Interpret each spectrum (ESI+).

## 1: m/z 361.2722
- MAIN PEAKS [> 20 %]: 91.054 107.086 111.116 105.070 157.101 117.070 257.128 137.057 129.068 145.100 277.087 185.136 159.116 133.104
Best ion formula, uncertain: C23H37O3+. Much of the strong signal is not assigned to this ion. tR 516 s. CE 15.

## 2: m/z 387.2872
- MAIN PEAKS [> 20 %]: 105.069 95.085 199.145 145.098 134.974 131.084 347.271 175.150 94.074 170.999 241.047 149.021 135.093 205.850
Best ion formula, uncertain: C25H39O3+. Much of the strong signal is not assigned to this ion. tR 521 s. CE 15.

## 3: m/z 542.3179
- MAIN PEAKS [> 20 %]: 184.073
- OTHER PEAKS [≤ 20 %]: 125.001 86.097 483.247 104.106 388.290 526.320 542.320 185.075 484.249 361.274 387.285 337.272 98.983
Best ion formula, uncertain: C26H50NNaO7P+. Class: Glycerophospholipids. (p = 0.87). tR 521 s. CE 15.
Peaks:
m/z 86.097 C5H12N+
m/z 104.106 C5H14NO+
m/z 483.247 C23H41NaO7P+ loss of C3H9N
m/z 542.320 precursor

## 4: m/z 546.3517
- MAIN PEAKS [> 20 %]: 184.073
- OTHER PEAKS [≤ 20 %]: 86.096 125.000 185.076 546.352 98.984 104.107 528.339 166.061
Likely the lipid LPC 20:3 (C28H52NO7P, [M+H]+). (p = 0.71). tR 526 s. CE 15.
Peaks:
m/z 86.096 C5H12N+
m/z 125.000 C2H6O4P+
m/z 184.073 C5H15NO4P+
m/z 546.352 precursor

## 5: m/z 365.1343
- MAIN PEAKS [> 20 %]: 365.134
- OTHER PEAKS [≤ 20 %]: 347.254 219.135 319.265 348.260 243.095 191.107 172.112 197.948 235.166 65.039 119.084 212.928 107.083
No confident match or formula. tR 533 s. CE 15.

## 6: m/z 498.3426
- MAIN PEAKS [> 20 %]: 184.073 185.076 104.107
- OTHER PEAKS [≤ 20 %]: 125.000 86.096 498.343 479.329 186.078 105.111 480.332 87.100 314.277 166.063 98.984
Best ion formula, uncertain: C24H51NO7P+. The selected precursor is its M+2 isotope peak. (p = 0.59). tR 536 s. CE 15.

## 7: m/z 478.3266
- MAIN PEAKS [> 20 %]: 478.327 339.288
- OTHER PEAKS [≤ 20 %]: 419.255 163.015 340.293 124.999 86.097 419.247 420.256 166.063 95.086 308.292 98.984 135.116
Best ion formula, uncertain: C24H49NO6P+. Class: Glycerophospholipids. A better scan would help confirm this. (p = 0.90). tR 536 s. CE 15.
Peaks:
m/z 86.097 C5H12N+
m/z 95.086 C7H11+
m/z 124.999 C2H6O4P+
m/z 163.015 C5H8O4P+
m/z 166.063 C5H13NO3P+
m/z 339.288 C21H39O3+
m/z 419.255 C21H40O6P+ loss of C3H9N
m/z 478.327 precursor

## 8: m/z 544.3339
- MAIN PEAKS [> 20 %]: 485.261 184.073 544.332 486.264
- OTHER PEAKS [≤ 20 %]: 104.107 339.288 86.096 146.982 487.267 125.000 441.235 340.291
The ion is C26H52NNaO7P+. tR 544 s. CE 15.

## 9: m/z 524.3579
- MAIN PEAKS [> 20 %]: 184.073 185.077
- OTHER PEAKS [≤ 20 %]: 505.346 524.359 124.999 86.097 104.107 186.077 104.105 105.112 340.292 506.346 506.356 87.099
Best ion formula, uncertain: C26H53NO7P+. The selected precursor is its M+2 isotope peak. (p = 0.76). tR 545 s. CE 15.

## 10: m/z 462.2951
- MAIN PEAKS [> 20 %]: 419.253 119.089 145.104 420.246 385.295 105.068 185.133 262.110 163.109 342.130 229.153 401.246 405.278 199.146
The ion is C23H45NO6P+. Another ion of the same compound would help confirm this. tR 546 s. CE 15.

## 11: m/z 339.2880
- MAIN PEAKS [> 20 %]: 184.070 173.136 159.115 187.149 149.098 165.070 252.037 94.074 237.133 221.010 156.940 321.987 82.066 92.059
No annotation. tR 546 s. CE 15.

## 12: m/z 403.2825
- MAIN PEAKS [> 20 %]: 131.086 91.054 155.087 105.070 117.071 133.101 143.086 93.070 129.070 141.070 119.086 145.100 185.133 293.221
Best ion formula, uncertain: C25H39O4+. (p = 0.79). tR 568 s. CE 15.
Peaks:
m/z 91.054 C7H7+
m/z 93.070 C7H9+
m/z 105.070 C8H9+
m/z 119.086 C9H11+
m/z 129.070 C10H9+
m/z 131.086 C10H11+
m/z 133.101 C10H13+
m/z 141.070 C11H9+
m/z 143.086 C11H11+
m/z 145.100 C11H13+
m/z 185.133 C14H17+

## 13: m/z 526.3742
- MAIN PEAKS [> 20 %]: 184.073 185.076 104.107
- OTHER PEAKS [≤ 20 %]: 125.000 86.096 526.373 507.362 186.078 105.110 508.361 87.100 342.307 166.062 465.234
The ion is C26H55NO7P+. The selected precursor is its M+2 isotope peak. (p = 0.93). tR 575 s. CE 15.

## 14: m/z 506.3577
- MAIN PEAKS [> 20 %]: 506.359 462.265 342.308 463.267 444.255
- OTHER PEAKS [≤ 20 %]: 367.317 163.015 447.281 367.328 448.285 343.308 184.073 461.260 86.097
Best ion formula, uncertain: C26H53NO6P+. tR 576 s. CE 15.

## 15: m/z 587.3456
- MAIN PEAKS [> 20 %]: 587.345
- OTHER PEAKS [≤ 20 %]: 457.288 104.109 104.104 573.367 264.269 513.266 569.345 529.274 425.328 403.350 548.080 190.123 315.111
Best ion formula, uncertain: C31H52N2NaO5S+. A better scan would help confirm this. tR 580 s. CE 15.

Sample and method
Acquired on: Waters SYNAPT G2-S
